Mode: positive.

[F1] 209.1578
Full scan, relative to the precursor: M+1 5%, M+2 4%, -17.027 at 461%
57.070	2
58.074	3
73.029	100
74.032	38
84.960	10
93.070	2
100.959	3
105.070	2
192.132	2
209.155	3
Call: [M+NH4]+ of C9H18O4; best candidate, uncertain: 2-(2-butoxyethoxy)ethyl formate, CCCCOCCOCCOC=O. What was isolated is the M+1 isotope of that ion. Confidence 0.63. It comes off at 8.7 min. Energy setting: 35.

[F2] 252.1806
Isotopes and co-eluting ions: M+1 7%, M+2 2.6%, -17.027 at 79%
55.054	11	C4H7+
59.050	8	C3H7O+
73.029	100	C3H5O2+
84.960	7
89.060	27	C4H9O2+
90.958	7
101.097	9	C6H13O+
107.131	8
133.086	7	C6H13O3+
151.097	8	C6H15O4+
161.097	14
189.092	10
207.160	13	C10H23O4+ (CH3NO lost)
243.032	7
Call: [M+NH4]+ of C11H22O5; best candidate, uncertain: 2-[2-(2-butoxyethoxy)ethoxy]ethyl formate, CCCCOCCOCCOCCOC=O. Class: Carboxylic acids and derivatives. Confidence 0.69. It comes off at 8.8 min. Energy setting: 35.
Structure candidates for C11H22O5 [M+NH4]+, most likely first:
- 69% 2-[2-(2-butoxyethoxy)ethoxy]ethyl formate, CCCCOCCOCCOCCOC=O
- 31% something else

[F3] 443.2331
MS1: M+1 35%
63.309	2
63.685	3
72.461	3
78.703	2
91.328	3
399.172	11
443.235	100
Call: Composition C28H31N2O3+; not identified further. A better scan would help confirm this. It comes off at 9.2 min. Energy setting: 35.

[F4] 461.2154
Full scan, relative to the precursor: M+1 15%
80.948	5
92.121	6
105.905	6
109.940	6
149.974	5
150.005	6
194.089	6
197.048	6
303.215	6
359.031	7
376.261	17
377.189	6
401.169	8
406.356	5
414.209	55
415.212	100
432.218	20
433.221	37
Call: Ion formula probably C28H30NO5+. What was isolated is the M+1 isotope of that ion. It comes off at 9.5 min. Energy setting: 35.

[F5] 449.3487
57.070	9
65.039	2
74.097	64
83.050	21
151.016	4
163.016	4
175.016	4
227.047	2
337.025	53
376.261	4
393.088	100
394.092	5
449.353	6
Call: Small ions: 83.050 C5H7O+, 74.097 C4H12N+, 57.070 C4H9+. No confident formula. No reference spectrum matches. The spectrum may be mixed. It comes off at 9.5 min. Energy setting: 35.

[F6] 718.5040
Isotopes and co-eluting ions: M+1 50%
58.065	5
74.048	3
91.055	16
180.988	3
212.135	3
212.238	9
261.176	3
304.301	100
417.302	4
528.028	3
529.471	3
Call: Small ions: 91.055 C7H7+, 58.065 C3H8N+. No confident formula. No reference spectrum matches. It comes off at 9.7 min. Energy setting: 35.

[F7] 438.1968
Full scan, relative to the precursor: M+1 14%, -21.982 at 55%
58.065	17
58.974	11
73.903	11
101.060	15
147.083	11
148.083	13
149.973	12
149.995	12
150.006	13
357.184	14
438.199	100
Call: Ion formula probably C24H30NaO6+. What was isolated is the M+1 isotope of that ion. It comes off at 9.8 min. Energy setting: 35.

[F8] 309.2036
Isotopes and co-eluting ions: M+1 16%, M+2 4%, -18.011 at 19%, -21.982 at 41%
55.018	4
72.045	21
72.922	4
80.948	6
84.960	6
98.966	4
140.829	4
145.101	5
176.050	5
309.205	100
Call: Small ions: 72.045 C3H6NO+, 55.018 C3H3O+. No confident formula. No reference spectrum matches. It comes off at 9.9 min. Energy setting: 35.

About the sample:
Organism or sample type: Vibrio cholerae
Acquired on: Thermo Fusion Orbitrap
Method: rp pos
Genotype: wild type
Material: bacterial cells
Strain: N16961 background
Sample: sample source: Bacterial origin
Study: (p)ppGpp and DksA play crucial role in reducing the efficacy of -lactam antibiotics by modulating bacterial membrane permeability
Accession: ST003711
